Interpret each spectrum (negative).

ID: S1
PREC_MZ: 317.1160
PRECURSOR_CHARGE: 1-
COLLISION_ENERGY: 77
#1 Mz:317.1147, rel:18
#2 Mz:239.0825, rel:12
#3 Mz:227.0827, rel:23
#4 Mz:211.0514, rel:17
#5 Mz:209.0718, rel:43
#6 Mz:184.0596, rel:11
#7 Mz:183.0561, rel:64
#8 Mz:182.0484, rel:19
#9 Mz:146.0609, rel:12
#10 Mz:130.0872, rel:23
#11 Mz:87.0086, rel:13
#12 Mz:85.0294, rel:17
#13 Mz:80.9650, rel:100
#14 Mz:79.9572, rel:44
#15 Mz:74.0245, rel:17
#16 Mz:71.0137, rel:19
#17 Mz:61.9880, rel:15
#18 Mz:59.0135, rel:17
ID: Fragments with one fitting formula: 130.0872 C6H12NO2-, 87.0086 C3H3O3-, 85.0294 C4H5O2-, 74.0245 C2H4NO2-, 71.0137 C3H3O2-, 59.0135 C2H3O2-. The spectrum may be mixed. Retention 8.6 min.

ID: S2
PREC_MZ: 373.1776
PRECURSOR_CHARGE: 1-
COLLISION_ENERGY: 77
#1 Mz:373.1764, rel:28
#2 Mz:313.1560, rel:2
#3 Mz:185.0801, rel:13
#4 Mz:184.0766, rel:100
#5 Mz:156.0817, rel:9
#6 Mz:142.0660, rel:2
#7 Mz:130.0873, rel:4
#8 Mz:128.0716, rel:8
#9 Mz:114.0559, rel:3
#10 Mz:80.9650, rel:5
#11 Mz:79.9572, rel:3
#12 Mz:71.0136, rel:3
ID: Formula candidates: C20H25N2O5- 0.15. Fragments with one fitting formula: 156.0817 C11H10N-, 128.0716 C6H10NO2-. Retention 8.6 min.

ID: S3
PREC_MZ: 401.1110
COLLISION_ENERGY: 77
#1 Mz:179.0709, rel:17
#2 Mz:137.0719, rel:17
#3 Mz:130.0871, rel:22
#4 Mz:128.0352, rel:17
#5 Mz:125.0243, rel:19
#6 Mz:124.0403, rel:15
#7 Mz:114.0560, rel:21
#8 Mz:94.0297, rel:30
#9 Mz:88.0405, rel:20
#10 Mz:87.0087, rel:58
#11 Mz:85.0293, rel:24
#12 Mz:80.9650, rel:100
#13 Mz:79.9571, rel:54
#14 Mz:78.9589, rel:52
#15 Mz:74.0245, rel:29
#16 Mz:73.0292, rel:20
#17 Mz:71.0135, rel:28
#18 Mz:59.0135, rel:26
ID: Fragments with one fitting formula: 137.0719 C7H9N2O-, 130.0871 C6H12NO2-, 128.0352 C5H6NO3-, 125.0243 C6H5O3-, 124.0403 C6H6NO2-, 114.0560 C5H8NO2-, 94.0297 C5H4NO-, 88.0405 C3H6NO2-, 87.0087 C3H3O3-, 85.0293 C4H5O2-, 74.0245 C2H4NO2-, 73.0292 C3H5O2-, 71.0135 C3H3O2-, 59.0135 C2H3O2-. Retention 8.7 min.

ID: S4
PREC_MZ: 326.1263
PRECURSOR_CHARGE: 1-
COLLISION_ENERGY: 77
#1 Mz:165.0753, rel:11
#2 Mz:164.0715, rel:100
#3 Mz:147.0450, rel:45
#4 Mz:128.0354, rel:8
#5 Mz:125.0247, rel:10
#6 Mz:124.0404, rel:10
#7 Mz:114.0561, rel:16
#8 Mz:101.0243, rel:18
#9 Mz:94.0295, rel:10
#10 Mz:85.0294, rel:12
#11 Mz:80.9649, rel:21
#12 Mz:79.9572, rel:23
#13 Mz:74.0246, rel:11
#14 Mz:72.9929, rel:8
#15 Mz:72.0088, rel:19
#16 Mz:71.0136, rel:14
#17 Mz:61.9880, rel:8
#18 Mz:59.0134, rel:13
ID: Fragments with one fitting formula: 128.0354 C5H6NO3-, 125.0247 C6H5O3-, 124.0404 C6H6NO2-, 114.0561 C5H8NO2-, 101.0243 C4H5O3-, 94.0295 C5H4NO-, 85.0294 C4H5O2-, 74.0246 C2H4NO2-, 72.9929 C2HO3-, 72.0088 C2H2NO2-, 71.0136 C3H3O2-, 59.0134 C2H3O2-. Retention 8.7 min.

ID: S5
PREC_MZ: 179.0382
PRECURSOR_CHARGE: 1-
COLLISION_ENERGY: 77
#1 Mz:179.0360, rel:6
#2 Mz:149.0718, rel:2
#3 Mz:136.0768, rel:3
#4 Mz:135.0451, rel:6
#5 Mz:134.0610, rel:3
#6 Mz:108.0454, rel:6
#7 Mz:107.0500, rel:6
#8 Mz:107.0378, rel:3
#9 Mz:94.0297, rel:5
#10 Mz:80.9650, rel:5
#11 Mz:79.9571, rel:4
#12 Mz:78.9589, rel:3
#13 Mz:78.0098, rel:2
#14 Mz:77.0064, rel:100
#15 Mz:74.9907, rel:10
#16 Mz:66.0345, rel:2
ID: Likely formula C6H12O4S ([M-H]-, ion C6H11O4S-). The spectrum may be mixed. Retention 8.6 min.
Peak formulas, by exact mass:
- 179.0360 C6H11O4S- precursor
- 80.9650 HO3S- loss of C6H10O
- 77.0064 C2H5OS-
- 74.9907 C2H3OS-

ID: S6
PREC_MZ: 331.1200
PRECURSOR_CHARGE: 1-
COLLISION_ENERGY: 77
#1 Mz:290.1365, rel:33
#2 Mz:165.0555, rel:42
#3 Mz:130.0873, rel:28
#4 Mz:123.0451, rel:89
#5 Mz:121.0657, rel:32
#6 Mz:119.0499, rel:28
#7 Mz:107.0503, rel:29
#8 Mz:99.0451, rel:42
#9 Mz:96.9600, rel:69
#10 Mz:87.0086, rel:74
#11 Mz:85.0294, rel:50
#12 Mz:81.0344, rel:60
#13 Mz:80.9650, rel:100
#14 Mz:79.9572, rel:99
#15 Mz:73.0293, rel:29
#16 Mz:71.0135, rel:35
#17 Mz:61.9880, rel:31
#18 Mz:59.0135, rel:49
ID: Fragments with one fitting formula: 130.0873 C6H12NO2-, 123.0451 C7H7O2-, 121.0657 C8H9O-, 107.0503 C7H7O-, 99.0451 C5H7O2-, 87.0086 C3H3O3-, 85.0294 C4H5O2-, 81.0344 C5H5O-, 73.0293 C3H5O2-, 71.0135 C3H3O2-, 59.0135 C2H3O2-. The spectrum may be mixed. Retention 8.6 min.

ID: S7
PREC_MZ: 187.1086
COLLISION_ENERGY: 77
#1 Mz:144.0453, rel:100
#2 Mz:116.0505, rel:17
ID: Likely formula C8H16N2O3 ([M-H]-, ion C8H15N2O3-). Much of the strong signal is not assigned to this ion. Retention 8.6 min.

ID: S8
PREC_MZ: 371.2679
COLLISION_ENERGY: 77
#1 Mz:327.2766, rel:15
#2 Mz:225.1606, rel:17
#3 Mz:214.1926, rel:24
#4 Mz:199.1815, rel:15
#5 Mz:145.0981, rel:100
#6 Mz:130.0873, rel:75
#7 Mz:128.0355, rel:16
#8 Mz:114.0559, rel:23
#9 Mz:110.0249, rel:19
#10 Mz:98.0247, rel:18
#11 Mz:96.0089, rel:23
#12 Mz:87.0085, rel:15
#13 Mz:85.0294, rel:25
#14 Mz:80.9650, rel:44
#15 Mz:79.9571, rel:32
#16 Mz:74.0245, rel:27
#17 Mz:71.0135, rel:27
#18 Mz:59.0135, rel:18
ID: Fragments with one fitting formula: 145.0981 C6H13N2O2-, 130.0873 C6H12NO2-, 128.0355 C5H6NO3-, 114.0559 C5H8NO2-, 110.0249 C5H4NO2-, 98.0247 C4H4NO2-, 96.0089 C4H2NO2-, 87.0085 C3H3O3-, 85.0294 C4H5O2-, 74.0245 C2H4NO2-, 71.0135 C3H3O2-, 59.0135 C2H3O2-. The spectrum may be mixed. Retention 8.7 min.

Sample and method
Source given for the study: Mus musculus
MS platform: Thermo Q Exactive Orbitrap
Preparation in this study: Stool homogenized in 50% acetonitrile, extracted with cold methanol containing labelled internal standards; 10 uL injected on HILIC (ZIC-pHILIC) LC-MS, Q Exactive Orbitrap, full scan with polarity switching, 85-1275 m/z; IDEOM processing.
Sample: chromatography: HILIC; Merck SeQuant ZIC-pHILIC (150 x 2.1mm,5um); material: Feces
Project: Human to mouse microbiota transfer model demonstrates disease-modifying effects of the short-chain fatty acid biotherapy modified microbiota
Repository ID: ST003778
